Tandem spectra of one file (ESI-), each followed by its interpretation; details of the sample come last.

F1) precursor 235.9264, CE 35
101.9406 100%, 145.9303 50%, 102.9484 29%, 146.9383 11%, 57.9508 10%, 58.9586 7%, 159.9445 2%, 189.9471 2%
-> Likely inorganic or metal-containing ion. Estimated probability 0.80. Retention time: 426 s.

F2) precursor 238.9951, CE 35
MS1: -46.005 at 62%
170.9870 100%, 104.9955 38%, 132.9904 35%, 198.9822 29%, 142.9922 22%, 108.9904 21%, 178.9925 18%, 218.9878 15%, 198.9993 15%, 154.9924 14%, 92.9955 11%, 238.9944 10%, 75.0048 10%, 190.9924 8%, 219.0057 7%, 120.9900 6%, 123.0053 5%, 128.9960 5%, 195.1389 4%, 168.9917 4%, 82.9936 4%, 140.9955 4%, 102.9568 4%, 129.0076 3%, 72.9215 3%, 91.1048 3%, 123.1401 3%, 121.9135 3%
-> Ion formula probably C6H2F7O2-. Estimated probability 0.79. Retention time: 426 s.
Assigned peaks: m/z 75.0048 C3HF2- loss of C3HF5O2; m/z 92.9955 C3F3- loss of C3H2F4O2; m/z 104.9955 C4F3- loss of C2H2F4O2; m/z 108.9904 C3F3O- loss of C3H2F4O; m/z 120.9900 C4F3O- loss of C2H2F4O; m/z 123.0053 C4H2F3O- loss of C2F4O; m/z 142.9922 C4F5- loss of C2H2F2O2; m/z 168.9917 C5HF4O2- loss of CHF3; m/z 170.9870 C5F5O- loss of CH2F2O; m/z 178.9925 C4HF6O- loss of C2HFO; m/z 190.9924 C5HF6O- loss of CHFO; m/z 218.9878 C6HF6O2- loss of HF; m/z 238.9944 C6H2F7O2- (precursor)

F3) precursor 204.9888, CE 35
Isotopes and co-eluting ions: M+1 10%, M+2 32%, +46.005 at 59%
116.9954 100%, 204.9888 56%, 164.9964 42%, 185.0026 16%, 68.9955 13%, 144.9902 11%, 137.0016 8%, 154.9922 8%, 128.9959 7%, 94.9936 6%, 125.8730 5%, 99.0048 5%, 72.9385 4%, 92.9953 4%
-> Ion formula probably C6F7-. Another ion of the same compound would help confirm this. Much of the strong signal is not assigned to this ion. Retention time: 426 s.

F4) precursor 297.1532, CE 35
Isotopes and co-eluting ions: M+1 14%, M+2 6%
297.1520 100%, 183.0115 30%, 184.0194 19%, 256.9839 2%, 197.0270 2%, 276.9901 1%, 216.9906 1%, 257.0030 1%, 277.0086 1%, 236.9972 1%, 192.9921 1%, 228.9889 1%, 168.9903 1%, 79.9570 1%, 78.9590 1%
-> C16H25O3S-; most likely C16H26O3S as [M-H]-. No structure assigned. Class: Benzene and substituted derivatives. This scan alone may not settle the call. Estimated probability 0.93. Retention time: 427 s.
Assigned peaks: m/z 183.0115 C8H7O3S- loss of C8H18; m/z 184.0194 C8H8O3S-•; m/z 197.0270 C9H9O3S- loss of C7H16; m/z 297.1520 C16H25O3S- (precursor)

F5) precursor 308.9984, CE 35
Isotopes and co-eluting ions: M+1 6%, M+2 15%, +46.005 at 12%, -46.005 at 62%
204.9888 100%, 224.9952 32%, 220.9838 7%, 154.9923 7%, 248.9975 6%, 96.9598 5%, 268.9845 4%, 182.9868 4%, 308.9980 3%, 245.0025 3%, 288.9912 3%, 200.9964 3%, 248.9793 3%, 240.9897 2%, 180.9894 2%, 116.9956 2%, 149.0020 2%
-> Ion formula probably C7H5F7NaO4-. Another ion of the same compound would help confirm this. Estimated probability 0.65. Retention time: 428 s.
Assigned peaks: m/z 224.9952 C6H3F5NaO2- loss of CH2F2O2; m/z 248.9975 C7H3F6O3- loss of H2FNaO; m/z 308.9980 C7H5F7NaO4- (precursor)

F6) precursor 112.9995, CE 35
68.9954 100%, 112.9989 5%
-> Ion formula C3HN2O3-; adduct and structure open. Much of the strong signal is not assigned to this ion. The spectrum may be mixed. Retention time: 428 s.

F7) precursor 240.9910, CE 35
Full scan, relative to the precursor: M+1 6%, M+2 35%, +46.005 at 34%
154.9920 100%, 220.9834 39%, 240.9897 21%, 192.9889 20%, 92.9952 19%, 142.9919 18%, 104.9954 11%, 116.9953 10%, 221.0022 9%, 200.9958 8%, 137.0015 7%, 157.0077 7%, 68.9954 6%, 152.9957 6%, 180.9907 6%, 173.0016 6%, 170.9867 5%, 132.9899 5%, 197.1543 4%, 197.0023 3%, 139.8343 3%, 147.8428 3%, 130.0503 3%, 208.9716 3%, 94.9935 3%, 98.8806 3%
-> Ion formula probably C6H2F7O2-. What was isolated is the M+2 isotope of that ion. Estimated probability 0.57. Retention time: 428 s.

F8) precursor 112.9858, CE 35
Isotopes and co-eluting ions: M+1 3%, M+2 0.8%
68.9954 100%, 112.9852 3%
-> C2F3O2-; most likely C2HF3O2 as [M-H]-. No structure assigned. Class: Carboxylic acids and derivatives. This scan alone may not settle the call. Estimated probability 0.91. Retention time: 429 s.
Assigned peaks: m/z 68.9954 CF3- loss of CO2; m/z 112.9852 C2F3O2- (precursor)
Possible structures for C2HF3O2 [M-H]- (probability): Trifluoroacetic acid, O=C(O)C(F)(F)F (0.48); 2,2-difluoro-2-hydroxyacetyl fluoride, O=C(F)C(O)(F)F (0.09); 3,3,4-trifluorodioxetane, FC1OOC1(F)F (0.04); something else (0.39)

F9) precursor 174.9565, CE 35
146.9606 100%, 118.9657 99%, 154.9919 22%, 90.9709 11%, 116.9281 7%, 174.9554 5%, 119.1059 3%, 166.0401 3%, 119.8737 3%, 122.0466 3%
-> Probably not a sample metabolite as such: calcium adduct ion, CaC3H3O6-. Estimated probability 0.89. Retention time: 429 s.

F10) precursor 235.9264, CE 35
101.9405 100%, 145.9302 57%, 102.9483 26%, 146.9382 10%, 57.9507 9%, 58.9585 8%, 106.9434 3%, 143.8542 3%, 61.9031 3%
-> Likely inorganic or metal-containing ion. Estimated probability 0.80. Retention time: 429 s.

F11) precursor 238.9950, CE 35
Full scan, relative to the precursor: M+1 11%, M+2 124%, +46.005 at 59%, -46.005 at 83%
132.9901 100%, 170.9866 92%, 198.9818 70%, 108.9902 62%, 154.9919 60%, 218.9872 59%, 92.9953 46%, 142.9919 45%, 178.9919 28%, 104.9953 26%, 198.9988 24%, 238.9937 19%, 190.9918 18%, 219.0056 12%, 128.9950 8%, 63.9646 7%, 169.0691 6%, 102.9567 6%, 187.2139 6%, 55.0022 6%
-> Ion formula probably C6H2F7O2-. Estimated probability 0.79. Retention time: 430 s.
Assigned peaks: m/z 92.9953 C3F3- loss of C3H2F4O2; m/z 104.9953 C4F3- loss of C2H2F4O2; m/z 108.9902 C3F3O- loss of C3H2F4O; m/z 142.9919 C4F5- loss of C2H2F2O2; m/z 154.9919 C5F5- loss of CH2F2O2; m/z 170.9866 C5F5O- loss of CH2F2O; m/z 218.9872 C6HF6O2- loss of HF; m/z 238.9937 C6H2F7O2- (precursor)

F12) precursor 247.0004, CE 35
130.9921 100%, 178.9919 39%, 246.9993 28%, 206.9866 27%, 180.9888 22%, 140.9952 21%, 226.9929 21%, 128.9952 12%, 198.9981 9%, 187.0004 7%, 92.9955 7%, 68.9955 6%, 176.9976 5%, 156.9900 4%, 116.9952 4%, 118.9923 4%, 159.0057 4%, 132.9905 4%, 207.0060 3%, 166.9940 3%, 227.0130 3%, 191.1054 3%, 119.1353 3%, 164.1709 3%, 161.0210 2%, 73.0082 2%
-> Ion formula C8H2F7O-; adduct and structure open. This scan alone may not settle the call. The spectrum may be mixed. Retention time: 430 s.

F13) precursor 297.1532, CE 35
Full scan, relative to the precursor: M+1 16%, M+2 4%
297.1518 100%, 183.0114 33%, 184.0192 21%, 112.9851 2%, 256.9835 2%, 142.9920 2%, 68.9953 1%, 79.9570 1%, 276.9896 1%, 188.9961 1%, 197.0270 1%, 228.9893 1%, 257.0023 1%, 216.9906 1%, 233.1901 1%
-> C16H25O3S-; most likely C16H26O3S as [M-H]-. No structure assigned. Class: Benzene and substituted derivatives. This scan alone may not settle the call. Estimated probability 0.93. Retention time: 430 s.
Assigned peaks: m/z 183.0114 C8H7O3S- loss of C8H18; m/z 184.0192 C8H8O3S-•; m/z 297.1518 C16H25O3S- (precursor)

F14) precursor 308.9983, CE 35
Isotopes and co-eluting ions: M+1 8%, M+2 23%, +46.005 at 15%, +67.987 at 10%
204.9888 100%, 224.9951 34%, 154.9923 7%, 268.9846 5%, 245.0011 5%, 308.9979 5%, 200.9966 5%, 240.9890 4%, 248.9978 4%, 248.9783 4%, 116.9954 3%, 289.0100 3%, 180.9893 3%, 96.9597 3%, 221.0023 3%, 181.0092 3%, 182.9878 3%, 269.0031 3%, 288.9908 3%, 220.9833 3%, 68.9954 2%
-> Ion formula probably C7H5F7NaO4-. Another ion of the same compound would help confirm this. Estimated probability 0.87. Retention time: 431 s.
Assigned peaks: m/z 200.9966 C6H2F5O2- loss of CH3F2NaO2; m/z 224.9951 C6H3F5NaO2- loss of CH2F2O2; m/z 240.9890 C6H3F5NaO3- loss of CH2F2O; m/z 245.0011 C6H4F6NaO2- loss of CHFO2; m/z 248.9783 C7F7O2- loss of H5NaO2; m/z 248.9978 C7H3F6O3- loss of H2FNaO; m/z 308.9979 C7H5F7NaO4- (precursor)

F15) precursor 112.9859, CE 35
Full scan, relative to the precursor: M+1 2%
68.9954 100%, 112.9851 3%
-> C2F3O2-; most likely C2HF3O2 as [M-H]-. No structure assigned. Class: Carboxylic acids and derivatives. This scan alone may not settle the call. Estimated probability 0.91. Retention time: 431 s.
Assigned peaks: m/z 68.9954 CF3- loss of CO2; m/z 112.9851 C2F3O2- (precursor)
Possible structures for C2HF3O2 [M-H]- (probability): Trifluoroacetic acid, O=C(O)C(F)(F)F (0.48); 2,2-difluoro-2-hydroxyacetyl fluoride, O=C(F)C(O)(F)F (0.09); 3,3,4-trifluorodioxetane, FC1OOC1(F)F (0.04); something else (0.39)

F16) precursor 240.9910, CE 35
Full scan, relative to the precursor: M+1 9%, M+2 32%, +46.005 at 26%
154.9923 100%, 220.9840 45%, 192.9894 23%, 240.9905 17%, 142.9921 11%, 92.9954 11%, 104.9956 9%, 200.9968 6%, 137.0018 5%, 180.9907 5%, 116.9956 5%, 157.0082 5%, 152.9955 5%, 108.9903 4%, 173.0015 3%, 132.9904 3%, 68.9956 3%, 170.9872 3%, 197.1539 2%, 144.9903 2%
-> Ion formula probably C6H2F7O2-. What was isolated is the M+2 isotope of that ion. Estimated probability 0.62. Retention time: 431 s.

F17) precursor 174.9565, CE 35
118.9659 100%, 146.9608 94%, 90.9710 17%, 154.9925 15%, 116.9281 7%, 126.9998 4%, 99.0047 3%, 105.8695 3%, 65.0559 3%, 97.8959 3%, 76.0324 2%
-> Probably not a sample metabolite as such: calcium adduct ion, CaC3H3O6-. Estimated probability 0.89. Retention time: 432 s.

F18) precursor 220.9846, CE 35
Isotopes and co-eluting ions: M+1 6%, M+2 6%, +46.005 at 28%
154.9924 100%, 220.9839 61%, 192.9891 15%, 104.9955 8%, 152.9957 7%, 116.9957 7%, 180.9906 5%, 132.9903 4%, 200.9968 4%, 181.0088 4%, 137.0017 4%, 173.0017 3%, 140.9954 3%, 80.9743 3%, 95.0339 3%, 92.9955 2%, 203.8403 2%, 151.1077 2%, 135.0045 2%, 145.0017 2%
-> Ion formula probably C6F7O-. Estimated probability 0.80. Retention time: 433 s.
Assigned peaks: m/z 104.9955 C4F3- loss of C2F4O; m/z 116.9957 C5F3- loss of CF4O; m/z 154.9924 C5F5- loss of CF2O; m/z 192.9891 C5F7- loss of CO; m/z 220.9839 C6F7O- (precursor)

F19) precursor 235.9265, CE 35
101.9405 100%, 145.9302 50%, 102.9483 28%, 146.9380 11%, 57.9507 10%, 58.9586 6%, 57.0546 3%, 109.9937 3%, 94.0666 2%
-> Likely inorganic or metal-containing ion. Estimated probability 0.80. Retention time: 433 s.

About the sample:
Source: Homo sapiens
Acquired on: Thermo Orbitrap Fusion Lumos Tribrid
Study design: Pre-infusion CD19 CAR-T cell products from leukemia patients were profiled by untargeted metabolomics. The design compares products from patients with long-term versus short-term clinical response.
Clinical group: leukemia
Method: reversed-phase negative mode
Material: pre-infusion CD19 CAR-T cells
Run details: outcome: Long term responders; sample source: CAR-T cells
Study: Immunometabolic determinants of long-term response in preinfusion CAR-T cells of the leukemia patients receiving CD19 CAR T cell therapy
